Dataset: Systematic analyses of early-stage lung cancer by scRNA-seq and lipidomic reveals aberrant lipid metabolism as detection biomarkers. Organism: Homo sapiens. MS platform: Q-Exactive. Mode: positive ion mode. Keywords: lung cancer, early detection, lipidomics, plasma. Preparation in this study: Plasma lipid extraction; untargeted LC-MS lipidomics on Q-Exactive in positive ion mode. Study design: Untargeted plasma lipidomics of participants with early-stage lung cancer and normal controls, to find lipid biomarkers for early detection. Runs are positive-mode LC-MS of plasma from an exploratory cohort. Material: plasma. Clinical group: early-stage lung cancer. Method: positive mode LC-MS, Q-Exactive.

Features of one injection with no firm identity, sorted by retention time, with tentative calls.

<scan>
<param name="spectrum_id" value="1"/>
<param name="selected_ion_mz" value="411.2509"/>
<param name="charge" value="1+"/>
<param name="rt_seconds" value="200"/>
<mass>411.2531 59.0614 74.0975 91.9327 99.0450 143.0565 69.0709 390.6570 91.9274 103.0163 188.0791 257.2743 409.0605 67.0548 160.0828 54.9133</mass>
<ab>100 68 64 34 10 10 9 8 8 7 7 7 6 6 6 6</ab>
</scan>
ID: The ion is C21H40KO5+. Another ion of the same compound would help confirm this. Much of the strong signal is not assigned to this ion.

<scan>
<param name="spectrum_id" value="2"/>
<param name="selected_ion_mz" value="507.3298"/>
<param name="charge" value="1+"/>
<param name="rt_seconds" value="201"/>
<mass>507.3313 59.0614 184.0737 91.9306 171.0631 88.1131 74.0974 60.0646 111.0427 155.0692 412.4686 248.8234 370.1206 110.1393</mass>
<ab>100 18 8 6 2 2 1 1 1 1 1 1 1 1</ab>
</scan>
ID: Small ions: 88.1131 C5H14N+, 74.0974 C4H12N+, 59.0614 C2H7N2+. No confident formula. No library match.

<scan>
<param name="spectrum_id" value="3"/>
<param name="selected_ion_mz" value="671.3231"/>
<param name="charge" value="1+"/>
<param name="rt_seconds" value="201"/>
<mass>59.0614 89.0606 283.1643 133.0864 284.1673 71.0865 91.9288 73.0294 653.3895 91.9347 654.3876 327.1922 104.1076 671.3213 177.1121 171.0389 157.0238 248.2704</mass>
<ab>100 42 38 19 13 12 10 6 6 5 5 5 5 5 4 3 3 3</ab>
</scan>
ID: Small ions: 89.0606 C4H9O2+, 73.0294 C3H5O2+, 71.0865 C5H11+, 59.0614 C2H7N2+. No confident formula. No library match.
